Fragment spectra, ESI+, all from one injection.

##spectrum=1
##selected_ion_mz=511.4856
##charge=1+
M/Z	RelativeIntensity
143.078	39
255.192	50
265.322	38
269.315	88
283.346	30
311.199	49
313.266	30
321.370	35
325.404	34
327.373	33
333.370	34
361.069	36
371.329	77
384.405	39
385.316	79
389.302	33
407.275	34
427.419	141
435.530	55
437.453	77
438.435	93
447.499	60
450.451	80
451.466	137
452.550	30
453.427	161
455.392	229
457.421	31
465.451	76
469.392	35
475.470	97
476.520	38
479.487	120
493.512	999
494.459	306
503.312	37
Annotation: Losses from the precursor: NH3 to 494.459, C2H4O2 to 451.466. RT 29.1 min.

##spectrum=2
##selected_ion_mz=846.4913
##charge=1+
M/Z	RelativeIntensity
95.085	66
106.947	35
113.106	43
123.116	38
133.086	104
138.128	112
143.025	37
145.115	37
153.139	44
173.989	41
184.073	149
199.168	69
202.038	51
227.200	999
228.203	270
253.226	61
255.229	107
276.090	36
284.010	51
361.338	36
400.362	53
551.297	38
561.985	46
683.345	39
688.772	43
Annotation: Small ions: 138.128 C9H16N+, 95.085 C7H11+. RT 29.1 min.

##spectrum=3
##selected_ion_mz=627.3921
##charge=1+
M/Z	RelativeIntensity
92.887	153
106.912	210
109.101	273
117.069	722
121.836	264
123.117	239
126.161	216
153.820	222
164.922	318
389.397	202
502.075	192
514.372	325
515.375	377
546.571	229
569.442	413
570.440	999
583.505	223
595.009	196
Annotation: Small ions: 123.117 C9H15+, 117.069 C9H9+, 109.101 C8H13+. RT 29.1 min.

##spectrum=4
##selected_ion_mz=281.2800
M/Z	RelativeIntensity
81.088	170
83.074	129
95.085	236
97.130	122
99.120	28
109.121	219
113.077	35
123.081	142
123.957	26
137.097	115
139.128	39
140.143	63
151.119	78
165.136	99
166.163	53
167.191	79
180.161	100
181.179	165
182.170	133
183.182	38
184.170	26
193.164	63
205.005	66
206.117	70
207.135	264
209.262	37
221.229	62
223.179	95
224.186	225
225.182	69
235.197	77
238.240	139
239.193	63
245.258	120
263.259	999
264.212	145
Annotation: Not annotated. RT 29.3 min.

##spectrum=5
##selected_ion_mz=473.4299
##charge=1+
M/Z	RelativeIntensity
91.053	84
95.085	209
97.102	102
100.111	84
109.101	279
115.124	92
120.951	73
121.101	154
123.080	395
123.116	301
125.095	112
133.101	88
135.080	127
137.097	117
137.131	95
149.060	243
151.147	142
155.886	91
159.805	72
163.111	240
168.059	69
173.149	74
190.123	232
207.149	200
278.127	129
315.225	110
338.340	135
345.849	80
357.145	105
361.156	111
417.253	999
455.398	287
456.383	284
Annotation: Small ions: 151.147 C11H19+, 137.131 C10H17+, 137.097 C9H13O+, 133.101 C10H13+, 123.116 C9H15+, 121.101 C9H13+, 115.124 C6H15N2+, 109.101 C8H13+, 100.111 C6H14N+, 97.102 C7H13+, 95.085 C7H11+. RT 29.5 min.

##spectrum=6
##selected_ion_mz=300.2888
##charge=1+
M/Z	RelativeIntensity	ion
95.085	75	C7H11+
97.101	101	C7H13+
106.024	60
111.117	90	C8H15+
123.117	89	C9H15+
140.143	183	C9H18N+
154.854	63
173.805	51
184.916	61
197.835	69
238.252	999	C16H32N+
254.283	123	C17H36N+
256.298	210	C17H38N+
257.267	195
257.303	204
270.279	548	C17H36NO+
282.246	104
282.279	524	C18H36NO+
282.315	887
283.010	73
Annotation: Best ion formula, uncertain: C18H38NO2+. Confidence 0.83. RT 29.5 min.
Ranked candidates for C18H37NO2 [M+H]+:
2-[2-hydroxyethyl(tetradec-1-enyl)amino]ethanol, CCCCCCCCCCCCC=CN(CCO)CCO 0.14
other 0.86

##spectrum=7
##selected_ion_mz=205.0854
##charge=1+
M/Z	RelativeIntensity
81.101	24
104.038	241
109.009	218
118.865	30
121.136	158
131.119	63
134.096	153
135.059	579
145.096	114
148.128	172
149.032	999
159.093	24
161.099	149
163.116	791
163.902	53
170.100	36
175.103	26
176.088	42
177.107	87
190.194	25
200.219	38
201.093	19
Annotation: Ion formula C12H13O3+; adduct and structure open. This scan alone may not settle the call. Much of the strong signal is not assigned to this ion. RT 29.5 min.

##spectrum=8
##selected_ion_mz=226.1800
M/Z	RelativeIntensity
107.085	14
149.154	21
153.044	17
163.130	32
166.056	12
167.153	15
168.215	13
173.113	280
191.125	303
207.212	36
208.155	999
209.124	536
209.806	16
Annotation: Ion formula C13H24NO2+; adduct and structure open. This scan alone may not settle the call. Much of the strong signal is not assigned to this ion. RT 29.6 min.

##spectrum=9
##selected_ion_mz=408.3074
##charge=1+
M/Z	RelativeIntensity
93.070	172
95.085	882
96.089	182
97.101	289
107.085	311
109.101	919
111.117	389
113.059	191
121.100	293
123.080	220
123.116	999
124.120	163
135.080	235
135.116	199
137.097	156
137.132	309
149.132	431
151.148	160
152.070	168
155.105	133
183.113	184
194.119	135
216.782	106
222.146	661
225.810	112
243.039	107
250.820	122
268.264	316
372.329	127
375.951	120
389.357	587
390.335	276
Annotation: Small ions: 151.148 C11H19+, 149.132 C11H17+, 137.132 C10H17+, 135.116 C10H15+, 123.116 C9H15+, 121.100 C9H13+, 111.117 C8H15+, 109.101 C8H13+, 107.085 C8H11+, 97.101 C7H13+, 95.085 C7H11+, 93.070 C7H9+. Tentative formulas, best first: C24H42NO4+ (76% of fragment height). RT 29.6 min.

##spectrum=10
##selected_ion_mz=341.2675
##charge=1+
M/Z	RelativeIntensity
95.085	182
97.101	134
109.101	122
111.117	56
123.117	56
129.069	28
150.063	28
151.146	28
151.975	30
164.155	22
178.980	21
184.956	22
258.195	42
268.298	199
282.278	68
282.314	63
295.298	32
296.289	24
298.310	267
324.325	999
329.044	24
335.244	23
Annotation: Best ion formula, uncertain: C20H37O4+. This scan alone may not settle the call. Much of the strong signal is not assigned to this ion. RT 29.6 min.

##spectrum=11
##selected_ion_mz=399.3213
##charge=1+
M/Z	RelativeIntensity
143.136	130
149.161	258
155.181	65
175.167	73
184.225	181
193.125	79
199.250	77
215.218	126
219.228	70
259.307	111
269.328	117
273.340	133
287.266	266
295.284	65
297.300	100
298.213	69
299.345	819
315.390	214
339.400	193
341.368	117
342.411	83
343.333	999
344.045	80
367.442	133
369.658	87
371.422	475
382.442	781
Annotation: Best ion formula, uncertain: C27H43O2+. This scan alone may not settle the call. Much of the strong signal is not assigned to this ion. RT 29.7 min.

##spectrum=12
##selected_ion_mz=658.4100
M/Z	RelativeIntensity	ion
105.070	21
107.049	26
133.064	151	C9H9O+
135.080	758	C9H11O+
151.075	17
163.111	15
173.095	31
189.127	65	C13H17O+
191.106	23
207.137	11
227.199	12
285.147	999	C18H21O3+
341.210	941	C22H29O3+
643.257	17
Annotation: Likely formula C41H52O6 ([M+NH4]+, ion C41H56NO6+). Likely class: Benzene and substituted derivatives. Confidence 0.87. RT 29.7 min.
Ranked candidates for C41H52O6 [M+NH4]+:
CC(C)(C)c1ccc(OCC(O)COc2ccc(C(C)(C)c3ccc(OCC(O)COc4ccc(C(C)(C)C)cc4)cc3)cc2)cc1 (in silico) 0.22
other 0.78

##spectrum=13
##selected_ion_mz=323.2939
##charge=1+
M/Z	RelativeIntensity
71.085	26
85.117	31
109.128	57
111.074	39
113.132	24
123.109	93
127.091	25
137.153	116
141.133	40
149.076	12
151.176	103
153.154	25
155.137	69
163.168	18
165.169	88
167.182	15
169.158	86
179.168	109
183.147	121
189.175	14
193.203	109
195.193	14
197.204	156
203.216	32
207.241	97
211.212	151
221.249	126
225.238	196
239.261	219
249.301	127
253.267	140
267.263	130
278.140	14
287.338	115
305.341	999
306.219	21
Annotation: Ion formula C21H39O2+; adduct and structure open. This scan alone may not settle the call. Much of the strong signal is not assigned to this ion. RT 29.7 min.

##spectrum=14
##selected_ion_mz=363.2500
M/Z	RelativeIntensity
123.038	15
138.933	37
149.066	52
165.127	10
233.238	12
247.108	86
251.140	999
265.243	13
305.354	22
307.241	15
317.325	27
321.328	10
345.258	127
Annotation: Ion formula C20H36NaO4+; adduct and structure open. This scan alone may not settle the call. Much of the strong signal is not assigned to this ion. RT 29.7 min.

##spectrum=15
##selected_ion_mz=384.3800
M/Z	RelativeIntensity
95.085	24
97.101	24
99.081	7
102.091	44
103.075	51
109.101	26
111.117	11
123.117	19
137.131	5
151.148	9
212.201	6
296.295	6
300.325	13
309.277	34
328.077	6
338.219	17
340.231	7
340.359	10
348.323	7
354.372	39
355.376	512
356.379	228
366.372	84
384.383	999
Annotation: Best ion formula, uncertain: C24H50NO2+. RT 29.8 min.

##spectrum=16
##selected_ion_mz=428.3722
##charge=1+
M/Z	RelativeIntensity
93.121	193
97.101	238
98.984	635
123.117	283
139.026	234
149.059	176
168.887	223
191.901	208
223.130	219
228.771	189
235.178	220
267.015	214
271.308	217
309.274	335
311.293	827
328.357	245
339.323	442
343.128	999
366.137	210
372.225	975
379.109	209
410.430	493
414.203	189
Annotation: Best ion formula, uncertain: C25H50NO4+. RT 29.8 min.

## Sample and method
Species: Homo sapiens
Mass spectrometer: LTQ Orbitrap Velos
Study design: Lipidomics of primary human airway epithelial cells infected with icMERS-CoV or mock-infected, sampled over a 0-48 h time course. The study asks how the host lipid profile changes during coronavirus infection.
Sample metadata: method: lipidomics LC-MS/MS positive mode, HSS T3 column, LTQ Orbitrap Velos; material: primary human airway epithelial cells; time: 48 h; treatment: mock infection
Project: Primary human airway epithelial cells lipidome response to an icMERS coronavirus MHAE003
